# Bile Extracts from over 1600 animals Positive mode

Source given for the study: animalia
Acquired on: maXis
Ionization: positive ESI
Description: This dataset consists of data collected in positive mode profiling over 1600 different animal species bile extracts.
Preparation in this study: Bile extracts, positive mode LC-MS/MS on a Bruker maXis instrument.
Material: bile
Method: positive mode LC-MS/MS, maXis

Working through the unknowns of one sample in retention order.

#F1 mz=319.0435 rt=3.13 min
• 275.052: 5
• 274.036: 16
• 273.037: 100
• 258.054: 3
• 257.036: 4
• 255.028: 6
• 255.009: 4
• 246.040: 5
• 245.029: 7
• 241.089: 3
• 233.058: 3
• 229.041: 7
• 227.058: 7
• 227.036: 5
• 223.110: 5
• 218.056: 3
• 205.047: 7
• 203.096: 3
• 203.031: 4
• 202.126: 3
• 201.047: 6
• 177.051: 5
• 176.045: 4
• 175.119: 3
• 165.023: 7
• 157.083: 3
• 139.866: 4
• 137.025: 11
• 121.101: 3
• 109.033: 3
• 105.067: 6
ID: Ion formula probably C15H11O8+. Estimated probability 0.84.
Annotated peaks: 275.052 C14H11O6+ (CO2 lost); 273.037 C14H9O6+ (CH2O2 lost); 205.047 C11H9O4+; 137.025 C7H5O3+

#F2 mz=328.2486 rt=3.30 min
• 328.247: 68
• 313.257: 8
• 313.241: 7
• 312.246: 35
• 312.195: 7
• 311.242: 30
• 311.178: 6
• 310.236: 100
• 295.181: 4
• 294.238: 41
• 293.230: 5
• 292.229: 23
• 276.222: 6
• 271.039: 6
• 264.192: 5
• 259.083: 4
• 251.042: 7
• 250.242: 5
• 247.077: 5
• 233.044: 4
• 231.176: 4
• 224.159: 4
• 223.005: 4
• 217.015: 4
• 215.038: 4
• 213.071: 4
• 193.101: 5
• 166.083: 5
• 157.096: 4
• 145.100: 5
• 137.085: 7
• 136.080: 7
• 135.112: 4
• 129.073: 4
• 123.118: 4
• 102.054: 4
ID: Ion formula probably C18H34NO4+. Estimated probability 0.53.
Annotated peaks: 328.247 precursor; 310.236 C18H32NO3+ (H2O lost); 292.229 C18H30NO2+ (2 H2O lost); 145.100 C11H13+; 123.118 C9H15+; 102.054 C4H8NO2+

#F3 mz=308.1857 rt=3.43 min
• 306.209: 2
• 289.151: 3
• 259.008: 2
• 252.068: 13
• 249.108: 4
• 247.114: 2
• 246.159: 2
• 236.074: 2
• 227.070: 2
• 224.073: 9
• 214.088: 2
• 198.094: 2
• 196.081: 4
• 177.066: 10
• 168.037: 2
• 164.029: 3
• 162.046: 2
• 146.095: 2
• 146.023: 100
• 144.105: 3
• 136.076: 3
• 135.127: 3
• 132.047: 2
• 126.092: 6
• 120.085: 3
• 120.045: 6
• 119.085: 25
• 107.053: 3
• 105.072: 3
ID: Ion formula probably C17H26NO4+. Estimated probability 0.56.
Annotated peaks: 126.092 C7H12NO+; 120.045 C7H6NO+; 119.085 C9H11+

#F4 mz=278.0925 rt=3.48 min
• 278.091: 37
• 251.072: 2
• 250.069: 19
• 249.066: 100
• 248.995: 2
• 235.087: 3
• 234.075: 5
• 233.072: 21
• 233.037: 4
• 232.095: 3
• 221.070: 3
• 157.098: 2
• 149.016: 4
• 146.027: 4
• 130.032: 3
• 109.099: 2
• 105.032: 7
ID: Ion C16H12N3O2+, likely [M+H]+ of C16H11N3O2; structure open. Estimated probability 0.78.
Structure candidates for C16H11N3O2 [M+H]+, most likely first: Sclerotigenin, O=c1c2ccccc2nc2n1-c1ccccc1C(O)=NC2 (0.46); none of these (0.54)
Annotated peaks: 278.091 precursor; 249.066 C15H9N2O2+ (CH3N lost); 233.072 C15H9N2O+ (CH3NO lost)

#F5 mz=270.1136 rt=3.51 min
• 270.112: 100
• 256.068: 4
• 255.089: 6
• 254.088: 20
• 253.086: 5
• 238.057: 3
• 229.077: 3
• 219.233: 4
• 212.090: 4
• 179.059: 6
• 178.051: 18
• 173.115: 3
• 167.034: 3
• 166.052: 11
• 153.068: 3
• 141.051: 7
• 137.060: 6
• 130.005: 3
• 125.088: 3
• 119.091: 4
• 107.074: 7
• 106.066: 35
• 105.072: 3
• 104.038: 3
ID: Neutral losses: NH3 to 253.086. By mass alone: 106.066 C7H8N+.

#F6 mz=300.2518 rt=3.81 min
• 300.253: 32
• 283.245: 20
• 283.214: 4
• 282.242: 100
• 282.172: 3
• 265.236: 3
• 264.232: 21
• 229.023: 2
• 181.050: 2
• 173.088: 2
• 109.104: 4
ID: Ion formula probably C17H34NO3+. This scan alone may not settle the call. Estimated probability 0.78.
Annotated peaks: 300.253 precursor; 282.242 C17H32NO2+ (H2O lost); 264.232 C17H30NO+ (2 H2O lost)

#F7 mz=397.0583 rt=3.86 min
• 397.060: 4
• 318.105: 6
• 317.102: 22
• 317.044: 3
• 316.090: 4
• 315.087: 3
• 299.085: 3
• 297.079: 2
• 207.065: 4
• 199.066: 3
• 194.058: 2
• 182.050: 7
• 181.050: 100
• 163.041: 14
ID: Ion formula probably C17H17O9S+. Estimated probability 0.50.
Annotated peaks: 397.060 precursor; 317.102 C17H17O6+ (SO3 lost); 207.065 C11H11O4+; 181.050 C9H9O4+; 163.041 C6H11O3S+

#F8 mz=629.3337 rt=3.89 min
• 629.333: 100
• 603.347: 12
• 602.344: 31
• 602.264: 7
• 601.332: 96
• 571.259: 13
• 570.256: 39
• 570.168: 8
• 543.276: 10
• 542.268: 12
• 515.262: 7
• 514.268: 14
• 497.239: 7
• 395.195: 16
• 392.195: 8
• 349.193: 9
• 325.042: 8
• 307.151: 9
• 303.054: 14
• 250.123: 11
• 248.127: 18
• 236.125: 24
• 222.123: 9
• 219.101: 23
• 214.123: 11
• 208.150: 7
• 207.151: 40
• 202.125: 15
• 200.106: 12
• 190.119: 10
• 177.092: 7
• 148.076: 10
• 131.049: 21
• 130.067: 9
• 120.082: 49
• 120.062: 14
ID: Ion formula probably C36H45N4O6+. Estimated probability 0.51.
Annotated peaks: 629.333 precursor; 570.256 C33H36N3O6+ (C3H9N lost); 515.262 C30H35N4O4+; 514.268 C31H36N3O4+; 392.195 C23H26N3O3+; 250.123 C17H16NO+; 248.127 C14H18NO3+; 222.123 C11H16N3O2+; 219.101 C13H15O3+; 214.123 C14H16NO+; 207.151 C12H19N2O+; 200.106 C13H14NO+; 190.119 C7H16N3O3+; 177.092 C11H13O2+; 148.076 C9H10NO+; 131.049 C9H7O+; 120.082 C8H10N+

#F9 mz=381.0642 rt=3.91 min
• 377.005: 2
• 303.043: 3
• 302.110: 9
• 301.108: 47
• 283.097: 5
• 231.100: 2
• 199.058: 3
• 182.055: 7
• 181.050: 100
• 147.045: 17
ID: Ion formula probably C18H15FKN2O4+. Another ion of the same compound would help confirm this. Estimated probability 0.84.
Annotated peaks: 283.097 C17H15O4+ (CFKN2 lost); 181.050 C9H9O4+; 147.045 C6H8FO3+

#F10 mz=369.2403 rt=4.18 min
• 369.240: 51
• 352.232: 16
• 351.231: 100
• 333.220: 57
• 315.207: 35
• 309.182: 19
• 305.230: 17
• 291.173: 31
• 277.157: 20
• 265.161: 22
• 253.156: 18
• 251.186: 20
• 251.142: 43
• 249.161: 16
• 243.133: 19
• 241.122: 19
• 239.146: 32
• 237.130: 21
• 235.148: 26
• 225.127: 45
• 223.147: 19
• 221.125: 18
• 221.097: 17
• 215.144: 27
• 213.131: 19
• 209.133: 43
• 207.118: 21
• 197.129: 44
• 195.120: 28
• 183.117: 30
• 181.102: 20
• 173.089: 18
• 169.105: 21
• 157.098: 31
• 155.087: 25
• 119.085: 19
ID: Ion formula C24H33O3+; adduct and structure open.

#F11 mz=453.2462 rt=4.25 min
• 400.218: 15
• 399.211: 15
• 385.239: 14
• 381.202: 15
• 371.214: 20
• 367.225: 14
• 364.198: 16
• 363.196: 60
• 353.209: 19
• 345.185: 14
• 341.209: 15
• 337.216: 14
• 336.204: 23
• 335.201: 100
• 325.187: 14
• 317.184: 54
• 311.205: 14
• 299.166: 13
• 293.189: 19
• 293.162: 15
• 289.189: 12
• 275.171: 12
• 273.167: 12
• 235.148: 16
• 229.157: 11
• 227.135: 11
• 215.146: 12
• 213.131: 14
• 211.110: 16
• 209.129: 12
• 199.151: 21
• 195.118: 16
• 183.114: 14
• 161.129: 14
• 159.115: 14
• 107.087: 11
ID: Ion formula probably C24H37O8+.

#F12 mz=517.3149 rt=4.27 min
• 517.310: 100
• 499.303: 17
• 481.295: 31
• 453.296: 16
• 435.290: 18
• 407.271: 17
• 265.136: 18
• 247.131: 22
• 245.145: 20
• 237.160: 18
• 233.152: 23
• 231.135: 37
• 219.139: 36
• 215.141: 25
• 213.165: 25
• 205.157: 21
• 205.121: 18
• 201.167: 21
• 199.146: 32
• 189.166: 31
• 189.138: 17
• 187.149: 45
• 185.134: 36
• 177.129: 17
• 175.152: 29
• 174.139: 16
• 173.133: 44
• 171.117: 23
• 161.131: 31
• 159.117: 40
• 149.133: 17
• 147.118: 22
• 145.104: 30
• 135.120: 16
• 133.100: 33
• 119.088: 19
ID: Ion formula probably C30H45O7+. Estimated probability 0.85.
Annotated peaks: 517.310 precursor; 499.303 C30H43O6+ (H2O lost); 481.295 C30H41O5+ (2 H2O lost); 453.296 C29H41O4+ (CH2O2 + H2O lost); 435.290 C29H39O3+ (CH6O4 lost); 247.131 C15H19O3+; 233.152 C15H21O2+; 231.135 C15H19O2+; 219.139 C14H19O2+; 215.141 C15H19O+; 213.165 C16H21+; 205.157 C14H21O+; 205.121 C13H17O2+; 187.149 C14H19+; 185.134 C14H17+; 177.129 C12H17O+; 173.133 C13H17+; 171.117 C13H15+; 161.131 C12H17+; 159.117 C12H15+; 149.133 C11H17+; 147.118 C11H15+; 133.100 C10H13+

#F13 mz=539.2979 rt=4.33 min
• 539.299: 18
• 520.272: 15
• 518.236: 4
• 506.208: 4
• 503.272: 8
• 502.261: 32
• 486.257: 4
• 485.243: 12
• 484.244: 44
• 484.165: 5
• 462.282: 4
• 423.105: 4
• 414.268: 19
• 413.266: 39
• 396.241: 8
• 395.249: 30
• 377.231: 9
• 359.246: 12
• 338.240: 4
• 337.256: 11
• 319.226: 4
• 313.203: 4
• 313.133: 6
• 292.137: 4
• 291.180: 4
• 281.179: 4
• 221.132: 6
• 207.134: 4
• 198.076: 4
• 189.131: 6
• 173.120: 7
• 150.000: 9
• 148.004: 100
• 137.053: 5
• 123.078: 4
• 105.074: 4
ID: Ion formula probably C30H44NaO7+. Another ion of the same compound would help confirm this. Much of the strong signal is not assigned to this ion.

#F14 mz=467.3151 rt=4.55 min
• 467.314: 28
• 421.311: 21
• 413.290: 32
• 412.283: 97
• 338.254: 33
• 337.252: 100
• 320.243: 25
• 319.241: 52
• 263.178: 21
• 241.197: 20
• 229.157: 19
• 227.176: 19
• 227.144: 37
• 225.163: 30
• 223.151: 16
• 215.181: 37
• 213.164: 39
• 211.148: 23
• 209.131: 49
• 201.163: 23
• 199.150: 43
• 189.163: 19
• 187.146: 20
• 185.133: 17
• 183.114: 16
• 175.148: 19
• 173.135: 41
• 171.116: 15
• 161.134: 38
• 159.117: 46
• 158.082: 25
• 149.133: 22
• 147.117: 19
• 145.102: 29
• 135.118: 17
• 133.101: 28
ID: Likely glycocholic acid, CC(CCC(=O)NCC(=O)O)C1CCC2C3C(O)CC4CC(O)CCC4(C)C3CC(O)C12C or a close isomer (C26H43NO6, [M+H]+). Likely class: Steroids and steroid derivatives. What was isolated is the M+1 isotope of that ion. Estimated probability 0.88.

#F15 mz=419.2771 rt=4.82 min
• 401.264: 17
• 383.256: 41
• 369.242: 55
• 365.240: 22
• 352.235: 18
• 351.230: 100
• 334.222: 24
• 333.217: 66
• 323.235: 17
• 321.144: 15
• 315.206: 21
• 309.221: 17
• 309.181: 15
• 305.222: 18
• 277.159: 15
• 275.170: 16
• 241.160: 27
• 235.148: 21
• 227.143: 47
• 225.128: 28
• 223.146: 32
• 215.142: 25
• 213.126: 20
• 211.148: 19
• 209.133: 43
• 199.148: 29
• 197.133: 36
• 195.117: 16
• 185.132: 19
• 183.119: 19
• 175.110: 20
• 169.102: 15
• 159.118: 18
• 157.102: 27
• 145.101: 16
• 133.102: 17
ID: Ion C25H39O5+, likely [M+H]+ of C25H38O5; structure open. Estimated probability 0.82.
Structure candidates for C25H38O5 [M+H]+, most likely first: COC(=O)CCC(C)C1CCC2C3C(=O)CC4CC(=O)CCC4(C)C3CC(O)C12C (in silico) (0.12); none of these (0.88)
Annotated peaks: 383.256 C25H35O3+ (2 H2O lost); 369.242 C24H33O3+ (CH6O2 lost); 351.230 C24H31O2+ (CH8O3 lost); 323.235 C23H31O+ (C2H8O4 lost); 309.221 C22H29O+; 241.160 C17H21O+; 227.143 C16H19O+; 225.128 C16H17O+; 223.146 C17H19+; 215.142 C15H19O+; 213.126 C15H17O+; 211.148 C16H19+; 209.133 C16H17+; 199.148 C15H19+; 197.133 C15H17+; 195.117 C15H15+; 185.132 C14H17+; 175.110 C12H15O+; 169.102 C13H13+; 157.102 C12H13+; 145.101 C11H13+; 133.102 C10H13+

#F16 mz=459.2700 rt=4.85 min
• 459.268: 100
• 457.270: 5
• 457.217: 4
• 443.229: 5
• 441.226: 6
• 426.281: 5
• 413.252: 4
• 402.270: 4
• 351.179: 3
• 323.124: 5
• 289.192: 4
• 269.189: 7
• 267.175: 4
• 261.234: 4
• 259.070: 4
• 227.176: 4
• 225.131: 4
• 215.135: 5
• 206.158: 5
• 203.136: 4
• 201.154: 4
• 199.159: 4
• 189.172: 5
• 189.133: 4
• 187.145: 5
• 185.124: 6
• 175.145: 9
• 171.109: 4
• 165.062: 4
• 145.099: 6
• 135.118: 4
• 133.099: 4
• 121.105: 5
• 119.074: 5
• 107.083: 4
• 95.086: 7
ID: Ion formula probably C25H40NaO6+.
